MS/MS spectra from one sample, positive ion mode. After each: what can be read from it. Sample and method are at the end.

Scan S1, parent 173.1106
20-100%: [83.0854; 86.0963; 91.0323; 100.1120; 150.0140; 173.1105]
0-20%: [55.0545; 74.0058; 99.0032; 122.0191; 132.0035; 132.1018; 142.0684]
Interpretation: Ion C8H17N2S+, likely [M+H]+ of C8H16N2S; structure open. Class: Thioureas. Confidence 0.86. Elutes at 392 s.
Possible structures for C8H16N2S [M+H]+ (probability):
  1-cyclohexyl-3-methylthiourea, CNC(=S)NC1CCCCC1 0.35
  something else 0.65
Assigned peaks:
  55.0545 = C4H7+
  74.0058 = C2H4NS+ (loss of C6H13N)
  83.0854 = C6H11+ (loss of C2H6N2S)
  86.0963 = C5H12N+ (loss of C3H5NS)
  91.0323 = C2H7N2S+ (loss of C6H10)
  100.1120 = C6H14N+ (loss of C2H3NS)
  173.1105 = C8H17N2S+ precursor

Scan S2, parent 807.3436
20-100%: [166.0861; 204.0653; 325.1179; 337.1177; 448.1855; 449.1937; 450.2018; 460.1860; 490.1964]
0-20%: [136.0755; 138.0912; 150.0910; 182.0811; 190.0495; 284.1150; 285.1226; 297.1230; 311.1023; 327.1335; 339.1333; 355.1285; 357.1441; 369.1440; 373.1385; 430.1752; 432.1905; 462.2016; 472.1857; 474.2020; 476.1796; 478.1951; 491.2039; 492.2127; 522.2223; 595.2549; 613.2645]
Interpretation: [M+H]+ of C41H50N4O13; a weak lead is C=CC1=C(C)C(Cc2[nH]c(C3c4[nH]c(Cc5[nH]c(C=O)c(C)c5CCOC5OC(CO)C(O)C(O)C5O)c(C)c4C(=O)C3C(=O)OC)c(CCC(=O)O)c2C)NC1=O or something close to it. Class: Tetrapyrroles and derivatives. Confidence 0.55. Elutes at 400 s.
Possible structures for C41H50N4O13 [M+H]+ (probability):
  C=CC1=C(C)C(Cc2[nH]c(C3c4[nH]c(Cc5[nH]c(C=O)c(C)c5CCOC5OC(CO)C(O)C(O)C5O)c(C)c4C(=O)C3C(=O)OC)c(CCC(=O)O)c2C)NC1=O 0.55
  something else 0.45
Assigned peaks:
  136.0755 = C8H10NO+
  138.0912 = C8H12NO+
  150.0910 = C9H12NO+
  166.0861 = C9H12NO2+
  182.0811 = C9H12NO3+
  190.0495 = C10H8NO3+
  204.0653 = C11H10NO3+
  285.1226 = C16H17N2O3+
  297.1230 = C17H17N2O3+
  311.1023 = C17H15N2O4+
  325.1179 = C18H17N2O4+
  327.1335 = C18H19N2O4+
  337.1177 = C19H17N2O4+
  339.1333 = C19H19N2O4+
  355.1285 = C19H19N2O5+
  357.1441 = C19H21N2O5+
  369.1440 = C20H21N2O5+
  373.1385 = C19H21N2O6+
  430.1752 = C25H24N3O4+
  432.1905 = C25H26N3O4+
  448.1855 = C25H26N3O5+
  449.1937 = C25H27N3O5+•
  450.2018 = C25H28N3O5+
  460.1860 = C26H26N3O5+
  462.2016 = C26H28N3O5+
  472.1857 = C27H26N3O5+
  474.2020 = C27H28N3O5+
  476.1796 = C23H28N2O9+•
  490.1964 = C27H28N3O6+
  492.2127 = C27H30N3O6+
  522.2223 = C28H32N3O7+

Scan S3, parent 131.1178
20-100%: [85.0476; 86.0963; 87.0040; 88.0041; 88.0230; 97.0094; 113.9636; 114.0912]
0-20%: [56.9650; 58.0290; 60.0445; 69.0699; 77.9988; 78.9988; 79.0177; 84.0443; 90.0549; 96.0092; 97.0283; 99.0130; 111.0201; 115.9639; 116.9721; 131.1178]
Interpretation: Ion C6H15N2O+, likely [M+H]+ of C6H14N2O; structure open. Some main peaks are unassigned, so the spectrum may be mixed. Elutes at 416 s.

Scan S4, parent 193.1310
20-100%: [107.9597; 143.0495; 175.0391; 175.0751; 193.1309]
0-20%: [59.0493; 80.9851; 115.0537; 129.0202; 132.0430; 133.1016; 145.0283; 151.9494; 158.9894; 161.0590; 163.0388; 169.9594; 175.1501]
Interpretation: Composition C9H18N2NaO+; not identified further. This ion alone may not settle the call. Some main peaks are unassigned, so the spectrum may be mixed. Elutes at 370 s.

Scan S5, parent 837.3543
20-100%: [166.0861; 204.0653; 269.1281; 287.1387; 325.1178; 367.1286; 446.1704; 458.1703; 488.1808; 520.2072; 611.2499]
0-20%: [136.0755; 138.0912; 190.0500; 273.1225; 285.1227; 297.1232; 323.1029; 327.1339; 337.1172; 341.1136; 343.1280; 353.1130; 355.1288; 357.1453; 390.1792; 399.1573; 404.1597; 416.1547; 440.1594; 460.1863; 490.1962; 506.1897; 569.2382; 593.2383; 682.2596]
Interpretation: Ion formula probably C42H53N4O14+. Confidence 0.69. Elutes at 384 s.
Assigned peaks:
  136.0755 = C8H10NO+
  138.0912 = C8H12NO+
  166.0861 = C9H12NO2+
  190.0500 = C10H8NO3+
  204.0653 = C11H10NO3+
  269.1281 = C16H17N2O2+
  273.1225 = C15H17N2O3+
  285.1227 = C16H17N2O3+
  287.1387 = C16H19N2O3+
  297.1232 = C17H17N2O3+
  323.1029 = C18H15N2O4+
  325.1178 = C18H17N2O4+
  327.1339 = C18H19N2O4+
  337.1172 = C19H17N2O4+
  341.1136 = C18H17N2O5+
  343.1280 = C18H19N2O5+
  353.1130 = C19H17N2O5+
  355.1288 = C19H19N2O5+
  367.1286 = C20H19N2O5+
  399.1573 = C24H21N3O3+•
  404.1597 = C23H22N3O4+
  416.1547 = C18H26NO10+
  440.1594 = C26H22N3O4+
  446.1704 = C25H24N3O5+
  458.1703 = C26H24N3O5+
  460.1863 = C26H26N3O5+
  488.1808 = C27H26N3O6+
  490.1962 = C27H28N3O6+
  520.2072 = C28H30N3O7+
  593.2383 = C33H37O10+
  611.2499 = C34H35N4O7+
  682.2596 = C34H40N3O12+

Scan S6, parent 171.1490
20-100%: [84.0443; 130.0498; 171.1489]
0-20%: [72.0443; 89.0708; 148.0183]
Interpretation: Ion formula probably C9H19N2O+. Confidence 0.81. Elutes at 380 s.
Assigned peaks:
  72.0443 = C3H6NO+ (loss of C6H13N)
  84.0443 = C4H6NO+ (loss of C5H13N)
  89.0708 = C3H9N2O+ (loss of C6H10)
  171.1489 = C9H19N2O+ precursor

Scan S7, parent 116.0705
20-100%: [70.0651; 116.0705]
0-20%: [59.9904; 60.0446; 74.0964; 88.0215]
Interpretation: Likely Proline, O=C(O)C1CCCN1 or a close isomer (C5H9NO2, [M+H]+). Class: Carboxylic acids and derivatives. Confidence 0.83. Elutes at 381 s.
Possible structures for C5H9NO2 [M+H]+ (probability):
  Proline, O=C(O)C1CCCN1 0.42
  something else 0.58
Assigned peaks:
  70.0651 = C4H8N+ (loss of CH2O2)
  116.0705 = C5H10NO2+ precursor

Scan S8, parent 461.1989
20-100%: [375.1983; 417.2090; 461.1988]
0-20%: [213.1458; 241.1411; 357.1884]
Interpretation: Ion formula probably C19H34NaO11+. Confidence 0.67. Elutes at 381 s.
Assigned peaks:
  213.1458 = C10H22NaO3+
  241.1411 = C11H22NaO4+
  375.1983 = C16H32NaO8+ (loss of C3H2O3)
  417.2090 = C18H34NaO9+ (loss of CO2)
  461.1988 = C19H34NaO11+ precursor

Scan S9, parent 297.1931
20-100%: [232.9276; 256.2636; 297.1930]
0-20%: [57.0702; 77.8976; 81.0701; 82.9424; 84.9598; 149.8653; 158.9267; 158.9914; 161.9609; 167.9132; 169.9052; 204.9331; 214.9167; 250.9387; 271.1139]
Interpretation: By mass alone: 81.0701 C6H9+, 57.0702 C4H9+. Elutes at 414 s.

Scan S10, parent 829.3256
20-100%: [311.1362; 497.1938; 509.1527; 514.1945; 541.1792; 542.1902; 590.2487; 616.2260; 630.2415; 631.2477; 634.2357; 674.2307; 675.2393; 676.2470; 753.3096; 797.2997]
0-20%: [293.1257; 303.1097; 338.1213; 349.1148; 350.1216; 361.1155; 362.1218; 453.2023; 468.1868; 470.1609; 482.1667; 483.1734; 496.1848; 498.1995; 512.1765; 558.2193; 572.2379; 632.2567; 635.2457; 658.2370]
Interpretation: Ion C41H50N4NaO13+, likely [M+Na]+ of C41H50N4O13; structure open. Class: Tetrapyrroles and derivatives. This ion alone may not settle the call. Confidence 0.84. Elutes at 401 s.
Assigned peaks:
  293.1257 = C16H18N2NaO2+
  303.1097 = C17H16N2NaO2+
  311.1362 = C16H20N2NaO3+
  338.1213 = C14H21NNaO7+
  361.1155 = C19H18N2NaO4+
  362.1218 = C16H18N4O6+•
  468.1868 = C22H30NO10+
  470.1609 = C16H28N3O13+
  482.1667 = C26H25N3NaO5+
  483.1734 = C23H28N2NaO8+
  509.1527 = C24H26N2NaO9+
  512.1765 = C23H30NO12+
  514.1945 = C27H29N3NaO6+
  541.1792 = C25H30N2NaO10+
  558.2193 = C29H33N3NaO7+
  572.2379 = C32H34N3O7+
  590.2487 = C32H36N3O8+
  616.2260 = C31H35N3NaO9+
  630.2415 = C32H37N3NaO9+
  632.2567 = C32H39N3NaO9+
  634.2357 = C31H37N3NaO10+
  674.2307 = C33H37N3NaO11+
  676.2470 = C33H39N3NaO11+
  753.3096 = C39H46N4NaO10+ (loss of C2H4O3)
  797.2997 = C40H46N4NaO12+ (loss of CH4O)

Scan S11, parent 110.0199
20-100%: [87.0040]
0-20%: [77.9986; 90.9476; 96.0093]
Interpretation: Reads as magnesium adduct ion (MgC2H4N3O+). Confidence 0.92. Elutes at 407 s.

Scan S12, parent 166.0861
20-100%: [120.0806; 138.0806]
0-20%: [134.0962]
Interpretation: Composition C9H12NO2+; not identified further. Some main peaks are unassigned, so the spectrum may be mixed. Elutes at 400 s.

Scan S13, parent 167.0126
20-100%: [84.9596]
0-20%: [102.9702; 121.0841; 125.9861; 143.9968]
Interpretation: Likely inorganic or metal-containing ion. Confidence 0.80. Elutes at 405 s.

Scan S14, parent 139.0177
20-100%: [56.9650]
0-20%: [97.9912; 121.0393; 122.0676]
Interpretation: Reads as calcium adduct ion (CaC4H7N2O+). This scan alone may not settle the call. Confidence 0.90. Elutes at 402 s.

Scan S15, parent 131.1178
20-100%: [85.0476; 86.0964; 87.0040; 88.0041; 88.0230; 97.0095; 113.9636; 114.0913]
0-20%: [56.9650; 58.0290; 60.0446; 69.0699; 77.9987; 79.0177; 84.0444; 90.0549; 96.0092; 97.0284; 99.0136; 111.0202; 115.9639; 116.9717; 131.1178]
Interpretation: Ion C6H15N2O+, likely [M+H]+ of C6H14N2O; structure open. Some main peaks are unassigned, so the spectrum may be mixed. Elutes at 380 s.

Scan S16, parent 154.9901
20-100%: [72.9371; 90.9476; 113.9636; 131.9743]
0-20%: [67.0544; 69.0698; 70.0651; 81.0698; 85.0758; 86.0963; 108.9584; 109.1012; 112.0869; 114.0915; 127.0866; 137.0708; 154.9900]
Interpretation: Likely inorganic or metal-containing ion. Confidence 0.80. Elutes at 373 s.

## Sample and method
Organism: Nicotiana benthamiana
MS platform: Q Exactive
Sample metadata: genotype: transient expression of PmSPS1, KOMT1 and CYP719A26
Project: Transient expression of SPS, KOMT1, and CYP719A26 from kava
